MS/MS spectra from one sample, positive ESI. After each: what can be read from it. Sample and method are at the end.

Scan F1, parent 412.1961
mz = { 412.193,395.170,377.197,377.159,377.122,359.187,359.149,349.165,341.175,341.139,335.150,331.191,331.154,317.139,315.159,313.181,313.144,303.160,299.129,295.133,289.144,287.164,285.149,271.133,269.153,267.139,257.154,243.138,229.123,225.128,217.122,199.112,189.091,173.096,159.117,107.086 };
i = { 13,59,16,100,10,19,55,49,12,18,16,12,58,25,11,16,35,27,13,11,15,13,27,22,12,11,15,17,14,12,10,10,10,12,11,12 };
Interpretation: Likely formula C20H26O8 ([M+NH4]+, ion C20H30NO8+). RT 6.0 min.
Peak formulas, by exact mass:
m/z 359.149 C20H23O6+
m/z 349.165 C19H25O6+
m/z 341.139 C20H21O5+
m/z 335.150 C18H23O6+
m/z 331.154 C19H23O5+
m/z 317.139 C18H21O5+
m/z 315.159 C19H23O4+
m/z 313.144 C19H21O4+
m/z 303.160 C18H23O4+
m/z 299.129 C18H19O4+
m/z 295.133 C19H19O3+
m/z 289.144 C17H21O4+
m/z 287.164 C18H23O3+
m/z 285.149 C18H21O3+
m/z 271.133 C17H19O3+
m/z 267.139 C18H19O2+
m/z 257.154 C17H21O2+
m/z 243.138 C16H19O2+
m/z 229.123 C15H17O2+
m/z 225.128 C16H17O+
m/z 217.122 C14H17O2+
m/z 199.112 C14H15O+
m/z 189.091 C12H13O2+
m/z 173.096 C12H13O+
m/z 159.117 C12H15+
m/z 107.086 C8H11+

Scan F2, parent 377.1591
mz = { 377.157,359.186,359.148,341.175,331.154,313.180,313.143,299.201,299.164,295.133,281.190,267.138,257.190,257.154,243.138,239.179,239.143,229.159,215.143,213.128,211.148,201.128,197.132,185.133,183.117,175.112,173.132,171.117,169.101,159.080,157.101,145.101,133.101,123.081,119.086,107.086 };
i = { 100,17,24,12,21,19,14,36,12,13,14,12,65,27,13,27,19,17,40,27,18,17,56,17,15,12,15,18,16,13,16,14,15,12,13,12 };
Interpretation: Neutral losses: CH2O2 to 331.154, CH2O2 + H2O to 313.143, C6H8O6 to 201.128. Small ions: 145.101 C11H13+, 133.101 C10H13+, 123.081 C8H11O+, 119.086 C9H11+, 107.086 C8H11+. RT 6.4 min.

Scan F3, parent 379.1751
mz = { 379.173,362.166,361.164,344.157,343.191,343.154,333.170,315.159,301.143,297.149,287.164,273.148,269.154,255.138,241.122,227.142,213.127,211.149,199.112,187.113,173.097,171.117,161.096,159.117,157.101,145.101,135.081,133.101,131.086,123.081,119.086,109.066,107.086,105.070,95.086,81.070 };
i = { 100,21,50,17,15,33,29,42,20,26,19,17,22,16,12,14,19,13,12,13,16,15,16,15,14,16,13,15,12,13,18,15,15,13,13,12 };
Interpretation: Neutral losses: CH2O2 to 333.170, CH2O2 + H2O to 315.159, C6H12O6 to 199.112. Small ions: 145.101 C11H13+, 135.081 C9H11O+, 133.101 C10H13+, 131.086 C10H11+, 123.081 C8H11O+, 119.086 C9H11+, 109.066 C7H9O+, 107.086 C8H11+, 105.070 C8H9+, 95.086 C7H11+, 81.070 C6H9+. RT 6.5 min.

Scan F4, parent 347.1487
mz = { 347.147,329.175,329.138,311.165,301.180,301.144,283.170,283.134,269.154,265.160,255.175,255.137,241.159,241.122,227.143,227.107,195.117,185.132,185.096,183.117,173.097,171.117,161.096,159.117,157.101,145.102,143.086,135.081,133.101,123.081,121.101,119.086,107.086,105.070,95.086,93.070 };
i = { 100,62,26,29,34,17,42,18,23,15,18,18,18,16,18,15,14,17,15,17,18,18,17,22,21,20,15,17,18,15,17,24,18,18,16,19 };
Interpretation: Neutral losses: CH2O2 to 301.144, CH2O2 + H2O to 283.134, C6H10O5 to 185.096, C6H8O6 to 171.117. Small ions: 159.117 C12H15+, 145.102 C11H13+, 143.086 C11H11+, 135.081 C9H11O+, 133.101 C10H13+, 123.081 C8H11O+, 121.101 C9H13+, 119.086 C9H11+, 107.086 C8H11+, 105.070 C8H9+, 95.086 C7H11+, 93.070 C7H9+. RT 7.1 min.

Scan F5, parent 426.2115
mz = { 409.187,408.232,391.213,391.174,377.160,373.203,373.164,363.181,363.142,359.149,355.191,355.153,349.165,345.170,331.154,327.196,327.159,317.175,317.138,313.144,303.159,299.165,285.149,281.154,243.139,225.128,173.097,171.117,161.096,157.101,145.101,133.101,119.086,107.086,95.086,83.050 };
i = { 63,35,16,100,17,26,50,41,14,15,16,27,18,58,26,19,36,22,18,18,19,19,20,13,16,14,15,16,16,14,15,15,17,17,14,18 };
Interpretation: Likely formula C21H28O8 ([M+NH4]+, ion C21H32NO8+). RT 6.8 min.
Peak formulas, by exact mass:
m/z 409.187 C21H29O8+
m/z 377.160 C20H25O7+
m/z 363.181 C20H27O6+
m/z 359.149 C20H23O6+
m/z 349.165 C19H25O6+
m/z 345.170 C20H25O5+
m/z 317.175 C19H25O4+
m/z 313.144 C19H21O4+
m/z 303.159 C18H23O4+
m/z 299.165 C19H23O3+
m/z 285.149 C18H21O3+
m/z 281.154 C19H21O2+
m/z 243.139 C16H19O2+
m/z 225.128 C16H17O+
m/z 173.097 C12H13O+
m/z 171.117 C13H15+
m/z 161.096 C11H13O+
m/z 157.101 C12H13+
m/z 145.101 C11H13+
m/z 133.101 C10H13+
m/z 119.086 C9H11+
m/z 107.086 C8H11+
m/z 95.086 C7H11+
m/z 83.050 C5H7O+

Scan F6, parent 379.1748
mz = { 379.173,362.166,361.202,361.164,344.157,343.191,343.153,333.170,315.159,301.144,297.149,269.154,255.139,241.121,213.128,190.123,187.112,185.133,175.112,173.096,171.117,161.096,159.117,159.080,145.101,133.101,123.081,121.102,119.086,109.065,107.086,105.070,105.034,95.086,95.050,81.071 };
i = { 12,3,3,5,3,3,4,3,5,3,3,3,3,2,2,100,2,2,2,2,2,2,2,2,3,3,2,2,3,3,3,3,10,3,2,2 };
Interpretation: Likely formula C20H26O7 ([M+H]+, ion C20H27O7+). Much of the strong signal is not assigned to this ion. RT 6.9 min.

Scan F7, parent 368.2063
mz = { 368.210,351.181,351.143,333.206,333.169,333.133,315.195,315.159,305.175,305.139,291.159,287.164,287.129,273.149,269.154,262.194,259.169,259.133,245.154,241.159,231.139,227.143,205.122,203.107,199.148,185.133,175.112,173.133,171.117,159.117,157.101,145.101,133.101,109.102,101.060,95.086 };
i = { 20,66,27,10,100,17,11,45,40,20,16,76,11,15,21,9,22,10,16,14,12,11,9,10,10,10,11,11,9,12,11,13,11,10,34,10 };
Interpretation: Likely formula C19H26O6 ([M+NH4]+, ion C19H30NO6+). RT 6.9 min.
Peak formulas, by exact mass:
m/z 368.210 C19H30NO6+ precursor
m/z 351.181 C19H27O6+
m/z 315.159 C19H23O4+
m/z 305.175 C18H25O4+
m/z 305.139 C17H21O5+
m/z 287.164 C18H23O3+
m/z 287.129 C17H19O4+
m/z 273.149 C17H21O3+
m/z 269.154 C18H21O2+
m/z 259.169 C17H23O2+
m/z 259.133 C16H19O3+
m/z 245.154 C16H21O2+
m/z 241.159 C17H21O+
m/z 231.139 C15H19O2+
m/z 227.143 C16H19O+
m/z 205.122 C13H17O2+
m/z 203.107 C13H15O2+
m/z 199.148 C15H19+
m/z 185.133 C14H17+
m/z 175.112 C12H15O+
m/z 173.133 C13H17+
m/z 171.117 C13H15+
m/z 159.117 C12H15+
m/z 157.101 C12H13+
m/z 145.101 C11H13+
m/z 133.101 C10H13+
m/z 109.102 C8H13+
m/z 101.060 C5H9O2+
m/z 95.086 C7H11+

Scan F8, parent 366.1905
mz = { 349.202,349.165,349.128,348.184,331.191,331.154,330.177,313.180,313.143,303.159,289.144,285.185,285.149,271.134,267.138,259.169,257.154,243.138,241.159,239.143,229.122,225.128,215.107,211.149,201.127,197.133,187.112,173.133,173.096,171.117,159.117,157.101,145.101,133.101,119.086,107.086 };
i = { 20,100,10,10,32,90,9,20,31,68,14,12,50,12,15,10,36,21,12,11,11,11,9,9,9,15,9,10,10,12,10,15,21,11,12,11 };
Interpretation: Likely formula C19H24O6 ([M+NH4]+, ion C19H28NO6+). RT 6.8 min.

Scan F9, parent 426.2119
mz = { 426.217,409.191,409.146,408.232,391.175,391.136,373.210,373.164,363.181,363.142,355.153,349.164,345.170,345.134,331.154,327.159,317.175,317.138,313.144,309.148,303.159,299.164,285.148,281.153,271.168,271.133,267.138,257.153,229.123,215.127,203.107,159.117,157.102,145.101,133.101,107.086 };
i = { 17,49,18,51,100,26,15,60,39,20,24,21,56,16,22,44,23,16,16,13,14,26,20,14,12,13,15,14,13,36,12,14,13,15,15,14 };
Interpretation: Likely formula C21H28O8 ([M+NH4]+, ion C21H32NO8+). RT 6.2 min.

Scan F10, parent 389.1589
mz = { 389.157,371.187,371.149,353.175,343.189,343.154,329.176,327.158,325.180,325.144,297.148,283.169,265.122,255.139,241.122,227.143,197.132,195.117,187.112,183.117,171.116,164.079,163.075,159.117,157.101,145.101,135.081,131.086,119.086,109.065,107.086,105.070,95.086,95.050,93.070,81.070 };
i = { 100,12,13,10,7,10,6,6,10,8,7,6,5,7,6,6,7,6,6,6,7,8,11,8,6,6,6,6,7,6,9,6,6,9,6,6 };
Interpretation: Tentative composition C21H25O7+. Another ion of the same compound would help confirm this. RT 6.3 min.
Peak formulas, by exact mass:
m/z 389.157 C21H25O7+ precursor
m/z 371.149 C21H23O6+
m/z 325.144 C20H21O4+
m/z 283.169 C19H23O2+
m/z 265.122 C18H17O2+
m/z 255.139 C17H19O2+
m/z 241.122 C16H17O2+
m/z 195.117 C15H15+
m/z 187.112 C13H15O+
m/z 183.117 C14H15+
m/z 171.116 C13H15+
m/z 163.075 C10H11O2+
m/z 159.117 C12H15+
m/z 157.101 C12H13+
m/z 145.101 C11H13+
m/z 135.081 C9H11O+
m/z 131.086 C10H11+
m/z 119.086 C9H11+
m/z 109.065 C7H9O+
m/z 107.086 C8H11+
m/z 105.070 C8H9+
m/z 95.086 C7H11+
m/z 95.050 C6H7O+
m/z 93.070 C7H9+
m/z 81.070 C6H9+

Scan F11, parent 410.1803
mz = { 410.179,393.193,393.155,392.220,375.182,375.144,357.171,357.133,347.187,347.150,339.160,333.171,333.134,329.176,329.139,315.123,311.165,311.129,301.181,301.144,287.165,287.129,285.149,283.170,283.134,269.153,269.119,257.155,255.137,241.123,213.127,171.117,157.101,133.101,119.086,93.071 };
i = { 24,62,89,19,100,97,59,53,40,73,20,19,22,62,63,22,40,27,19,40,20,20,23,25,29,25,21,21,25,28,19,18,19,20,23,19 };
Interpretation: Likely formula C20H24O8 ([M+NH4]+, ion C20H28NO8+). RT 6.2 min.
Peak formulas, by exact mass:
m/z 410.179 C20H28NO8+ precursor
m/z 393.155 C20H25O8+
m/z 357.133 C20H21O6+
m/z 347.150 C19H23O6+
m/z 333.171 C19H25O5+
m/z 333.134 C18H21O6+
m/z 329.139 C19H21O5+
m/z 315.123 C18H19O5+
m/z 311.129 C19H19O4+
m/z 301.181 C19H25O3+
m/z 301.144 C18H21O4+
m/z 287.165 C18H23O3+
m/z 287.129 C17H19O4+
m/z 285.149 C18H21O3+
m/z 283.170 C19H23O2+
m/z 283.134 C18H19O3+
m/z 269.119 C17H17O3+
m/z 257.155 C17H21O2+
m/z 241.123 C16H17O2+
m/z 213.127 C15H17O+
m/z 171.117 C13H15+
m/z 157.101 C12H13+
m/z 133.101 C10H13+
m/z 119.086 C9H11+
m/z 93.071 C7H9+

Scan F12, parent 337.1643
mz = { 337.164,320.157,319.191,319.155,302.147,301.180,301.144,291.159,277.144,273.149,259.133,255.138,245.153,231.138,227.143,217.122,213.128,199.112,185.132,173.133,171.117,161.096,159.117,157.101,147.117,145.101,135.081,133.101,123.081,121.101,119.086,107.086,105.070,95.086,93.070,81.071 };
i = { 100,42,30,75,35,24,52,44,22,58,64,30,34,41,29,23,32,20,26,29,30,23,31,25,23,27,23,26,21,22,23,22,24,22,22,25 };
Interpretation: Neutral losses: H2O to 319.155, 2 H2O to 301.144, CH2O2 to 291.159, CH2O2 + H2O to 273.149. Formula candidates: C18H25O6+ (58% of fragment height). The first would be C18H24O6 as [M+H]+. Under C18H25O6+: fragments: 319.155 C18H23O5+, 301.144 C18H21O4+, 277.144 C16H21O4+, 273.149 C17H21O3+, 259.133 C16H19O3+, 255.138 C17H19O2+, 245.153 C16H21O2+, 231.138 C15H19O2+, 217.122 C14H17O2+, 213.128 C15H17O+, 199.112 C14H15O+, 185.132 C14H17+, 173.133 C13H17+, 171.117 C13H15+, 161.096 C11H13O+, 159.117 C12H15+, 157.101 C12H13+, 147.117 C11H15+, 145.101 C11H13+, 135.081 C9H11O+, 133.101 C10H13+, 123.081 C8H11O+, 121.101 C9H13+, 119.086 C9H11+, 107.086 C8H11+, 105.070 C8H9+, 95.086 C7H11+, 93.070 C7H9+, 81.071 C6H9+. RT 6.7 min.

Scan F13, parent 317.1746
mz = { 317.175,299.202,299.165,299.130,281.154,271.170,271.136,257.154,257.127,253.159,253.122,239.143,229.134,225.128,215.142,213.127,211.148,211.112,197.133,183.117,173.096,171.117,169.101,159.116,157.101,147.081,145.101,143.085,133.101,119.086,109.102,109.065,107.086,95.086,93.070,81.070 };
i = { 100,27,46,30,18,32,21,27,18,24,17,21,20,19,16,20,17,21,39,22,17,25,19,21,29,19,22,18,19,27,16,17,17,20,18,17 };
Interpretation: Likely formula C19H24O4 ([M+H]+, ion C19H25O4+). RT 7.0 min.
Peak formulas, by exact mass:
m/z 317.175 C19H25O4+ precursor
m/z 299.165 C19H23O3+
m/z 281.154 C19H21O2+
m/z 271.170 C18H23O2+
m/z 257.154 C17H21O2+
m/z 253.159 C18H21O+
m/z 253.122 C17H17O2+
m/z 239.143 C17H19O+
m/z 225.128 C16H17O+
m/z 213.127 C15H17O+
m/z 211.112 C15H15O+
m/z 197.133 C15H17+
m/z 183.117 C14H15+
m/z 173.096 C12H13O+
m/z 171.117 C13H15+
m/z 169.101 C13H13+
m/z 159.116 C12H15+
m/z 157.101 C12H13+
m/z 147.081 C10H11O+
m/z 145.101 C11H13+
m/z 143.085 C11H11+
m/z 133.101 C10H13+
m/z 119.086 C9H11+
m/z 109.102 C8H13+
m/z 109.065 C7H9O+
m/z 107.086 C8H11+
m/z 95.086 C7H11+
m/z 93.070 C7H9+
m/z 81.070 C6H9+

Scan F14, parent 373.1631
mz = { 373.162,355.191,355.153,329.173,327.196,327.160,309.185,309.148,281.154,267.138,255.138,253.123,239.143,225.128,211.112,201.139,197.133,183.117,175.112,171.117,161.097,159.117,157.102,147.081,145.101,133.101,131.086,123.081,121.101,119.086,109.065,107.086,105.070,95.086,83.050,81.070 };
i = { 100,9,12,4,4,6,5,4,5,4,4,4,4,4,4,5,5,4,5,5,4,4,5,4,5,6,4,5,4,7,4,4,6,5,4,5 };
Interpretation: Tentative composition C19H26NaO6+. RT 7.0 min.
Peak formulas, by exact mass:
m/z 373.162 C19H26NaO6+ precursor
m/z 355.153 C19H24NaO5+
m/z 329.173 C18H26NaO4+
m/z 281.154 C19H21O2+
m/z 267.138 C18H19O2+
m/z 255.138 C17H19O2+
m/z 253.123 C17H17O2+
m/z 239.143 C17H19O+
m/z 225.128 C16H17O+
m/z 211.112 C15H15O+
m/z 197.133 C15H17+
m/z 183.117 C14H15+
m/z 175.112 C12H15O+
m/z 171.117 C13H15+
m/z 161.097 C11H13O+
m/z 159.117 C12H15+
m/z 157.102 C12H13+
m/z 147.081 C10H11O+
m/z 145.101 C11H13+
m/z 133.101 C10H13+
m/z 131.086 C10H11+
m/z 123.081 C8H11O+
m/z 121.101 C9H13+
m/z 119.086 C9H11+
m/z 109.065 C7H9O+
m/z 107.086 C8H11+
m/z 105.070 C8H9+
m/z 95.086 C7H11+
m/z 83.050 C5H7O+
m/z 81.070 C6H9+

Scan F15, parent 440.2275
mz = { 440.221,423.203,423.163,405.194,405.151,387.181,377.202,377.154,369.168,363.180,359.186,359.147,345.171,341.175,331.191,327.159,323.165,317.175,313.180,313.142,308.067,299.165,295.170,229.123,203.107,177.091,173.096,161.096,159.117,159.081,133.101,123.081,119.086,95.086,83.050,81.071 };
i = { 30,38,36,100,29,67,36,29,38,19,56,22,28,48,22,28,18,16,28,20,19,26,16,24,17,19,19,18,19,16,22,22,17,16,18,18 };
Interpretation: Likely formula C22H30O8 ([M+NH4]+, ion C22H34NO8+). RT 6.8 min.
Peak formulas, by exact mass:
m/z 423.203 C22H31O8+
m/z 387.181 C22H27O6+
m/z 359.186 C21H27O5+
m/z 345.171 C20H25O5+
m/z 341.175 C21H25O4+
m/z 331.191 C20H27O4+
m/z 327.159 C20H23O4+
m/z 323.165 C21H23O3+
m/z 317.175 C19H25O4+
m/z 299.165 C19H23O3+
m/z 295.170 C20H23O2+
m/z 229.123 C15H17O2+
m/z 203.107 C13H15O2+
m/z 177.091 C11H13O2+
m/z 173.096 C12H13O+
m/z 161.096 C11H13O+
m/z 159.117 C12H15+
m/z 159.081 C11H11O+
m/z 133.101 C10H13+
m/z 123.081 C8H11O+
m/z 119.086 C9H11+
m/z 95.086 C7H11+
m/z 83.050 C5H7O+
m/z 81.071 C6H9+

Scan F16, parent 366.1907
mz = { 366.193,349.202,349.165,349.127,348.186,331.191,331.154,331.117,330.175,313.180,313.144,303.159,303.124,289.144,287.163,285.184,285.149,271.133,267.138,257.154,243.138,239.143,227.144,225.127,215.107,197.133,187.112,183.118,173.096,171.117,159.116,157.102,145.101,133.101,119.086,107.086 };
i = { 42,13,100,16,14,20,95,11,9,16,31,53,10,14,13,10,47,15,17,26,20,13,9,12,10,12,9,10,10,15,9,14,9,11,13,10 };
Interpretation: Likely formula C19H24O6 ([M+NH4]+, ion C19H28NO6+). RT 6.4 min.

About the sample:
Source given for the study: environmental samples
MS platform: Q Exactive
Preparation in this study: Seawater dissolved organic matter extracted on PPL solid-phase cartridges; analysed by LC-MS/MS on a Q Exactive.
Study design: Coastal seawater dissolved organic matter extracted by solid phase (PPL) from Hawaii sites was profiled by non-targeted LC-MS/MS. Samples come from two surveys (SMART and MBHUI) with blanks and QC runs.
Setting: coastal survey (MBHUI)
Material: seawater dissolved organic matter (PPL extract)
Extract: PPL solid phase extraction
Dataset: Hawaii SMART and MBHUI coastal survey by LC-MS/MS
Tags: DOM, Hawaii, Non-targeted LC-MS/MS
